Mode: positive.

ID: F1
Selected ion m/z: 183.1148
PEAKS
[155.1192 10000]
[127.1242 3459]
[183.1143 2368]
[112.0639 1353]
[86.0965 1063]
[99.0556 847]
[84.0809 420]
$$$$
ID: Likely formula C9H14N2O2 ([M+H]+, ion C9H15N2O2+). Retention time: 3.5 min.
Chance of each structure for C9H14N2O2 [M+H]+: Cyclo(dehydroala-Leu), C=C1NC(=O)C(CC(C)C)NC1=O 0.25 | Brevibactin B, CC=C1NC(=O)C(C(C)C)NC1=O 0.04 | other 0.71
Annotated peaks: 84.0809 C5H10N+ (C4H5NO2 lost) | 86.0965 C5H12N+ (C4H3NO2 lost) | 99.0556 C4H7N2O+ (C5H8O lost) | 127.1242 C7H15N2+ (C2O2 lost) | 155.1192 C8H15N2O+ (CO lost) | 183.1143 C9H15N2O2+ (precursor)

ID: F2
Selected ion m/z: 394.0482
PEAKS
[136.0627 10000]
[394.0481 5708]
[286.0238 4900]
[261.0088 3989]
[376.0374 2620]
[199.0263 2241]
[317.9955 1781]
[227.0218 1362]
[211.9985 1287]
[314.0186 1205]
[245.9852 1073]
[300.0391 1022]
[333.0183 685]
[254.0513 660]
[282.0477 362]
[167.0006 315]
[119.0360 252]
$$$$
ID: Likely iron adduct ion: FeC15H18N2O7+. Retention time: 6.1 min.

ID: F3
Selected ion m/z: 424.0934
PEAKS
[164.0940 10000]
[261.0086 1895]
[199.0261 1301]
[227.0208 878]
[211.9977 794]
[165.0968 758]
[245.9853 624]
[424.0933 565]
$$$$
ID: Unassigned. Retention time: 6.8 min.

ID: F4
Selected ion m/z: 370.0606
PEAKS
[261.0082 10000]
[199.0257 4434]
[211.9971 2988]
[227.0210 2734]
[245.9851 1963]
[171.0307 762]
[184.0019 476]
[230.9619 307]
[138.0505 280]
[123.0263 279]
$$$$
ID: Tentative formulas, best first: C15H16NO8S+, score 0.32. Retention time: 7.4 min.

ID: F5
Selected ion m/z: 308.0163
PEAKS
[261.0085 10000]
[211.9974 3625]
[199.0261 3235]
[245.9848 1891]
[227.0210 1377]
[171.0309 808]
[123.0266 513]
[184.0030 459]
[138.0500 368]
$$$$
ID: [M+H]+ of C11H14O4S3; best candidate, uncertain: CSc1c(O)c(SC)c(SC)c(O)c1CC(=O)O. Class: Phenols. What was isolated is the M+1 isotope of that ion. Retention time: 7.5 min.

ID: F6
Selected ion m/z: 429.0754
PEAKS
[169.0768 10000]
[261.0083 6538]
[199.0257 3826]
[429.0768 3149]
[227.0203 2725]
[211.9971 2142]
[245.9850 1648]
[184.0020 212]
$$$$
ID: Tentative formulas, best first: C20H17N2O7S+, score 0.08. Retention time: 8.2 min.

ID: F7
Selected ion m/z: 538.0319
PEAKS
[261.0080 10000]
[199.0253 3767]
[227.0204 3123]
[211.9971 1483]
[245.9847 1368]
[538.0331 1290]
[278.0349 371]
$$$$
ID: Tentative formulas, best first: C17H16NO19+, score 0.18. Retention time: 8.3 min.

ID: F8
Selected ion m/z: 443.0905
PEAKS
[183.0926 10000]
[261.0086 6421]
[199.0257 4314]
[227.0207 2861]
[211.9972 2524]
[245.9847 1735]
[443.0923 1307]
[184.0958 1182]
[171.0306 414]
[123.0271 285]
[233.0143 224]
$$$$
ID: Tentative formulas, best first: C21H19N2O7S+, score 0.08. Retention time: 8.6 min.

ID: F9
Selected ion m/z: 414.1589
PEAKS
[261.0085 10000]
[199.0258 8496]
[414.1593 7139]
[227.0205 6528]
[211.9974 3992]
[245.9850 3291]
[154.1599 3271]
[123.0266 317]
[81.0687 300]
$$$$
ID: Tentative formulas, best first: C19H28NO7S+, score 0.26. Small ions: 154.1599 C10H20N+. Retention time: 9.4 min.

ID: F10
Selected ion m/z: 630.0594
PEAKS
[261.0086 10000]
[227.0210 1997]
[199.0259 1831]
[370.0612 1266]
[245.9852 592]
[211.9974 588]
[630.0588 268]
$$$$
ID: Tentative formulas, best first: C24H24NO15S2+, score 0.08. Retention time: 10.7 min.

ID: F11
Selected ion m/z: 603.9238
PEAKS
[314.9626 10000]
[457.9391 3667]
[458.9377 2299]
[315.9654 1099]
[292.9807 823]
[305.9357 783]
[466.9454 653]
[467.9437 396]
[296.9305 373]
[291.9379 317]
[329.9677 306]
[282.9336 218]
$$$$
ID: Likely inorganic or metal-containing ion. Retention time: 10.8 min.

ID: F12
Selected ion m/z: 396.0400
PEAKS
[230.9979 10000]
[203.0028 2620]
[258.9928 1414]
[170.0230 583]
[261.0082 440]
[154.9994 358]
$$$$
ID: Tentative formulas, best first: C13H18NO9S2+, score 0.08. Retention time: 11.2 min.

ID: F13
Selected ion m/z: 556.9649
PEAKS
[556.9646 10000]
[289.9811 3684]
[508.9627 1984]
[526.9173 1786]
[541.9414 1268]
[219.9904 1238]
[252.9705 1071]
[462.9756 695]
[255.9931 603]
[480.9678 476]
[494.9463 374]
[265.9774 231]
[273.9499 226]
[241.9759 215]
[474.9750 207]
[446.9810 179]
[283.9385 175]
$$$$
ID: Likely inorganic or metal-containing ion. Retention time: 13.3 min.

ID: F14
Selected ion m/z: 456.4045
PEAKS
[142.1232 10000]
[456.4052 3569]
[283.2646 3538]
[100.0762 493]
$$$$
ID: Ion formula probably C27H54NO4+. Class: Fatty Acyls. Retention time: 18.5 min.
Annotated peaks: 100.0762 C5H10NO+ | 142.1232 C8H16NO+ | 283.2646 C18H35O2+ | 456.4052 C27H54NO4+ (precursor)

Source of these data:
Organism or sample type: Burkholderia cenocepacia
MS platform: impact II
This injection: extract: ethyl acetate liquid-liquid; treatment: vehicle (DMSO); strain: J2315; time: 24 h; medium: LB
Project: Burkholderia trimethoprim SCFM2vsLB
Tags: Burkholderia cenocepacia, artificial CF sputum media, trimethoprim
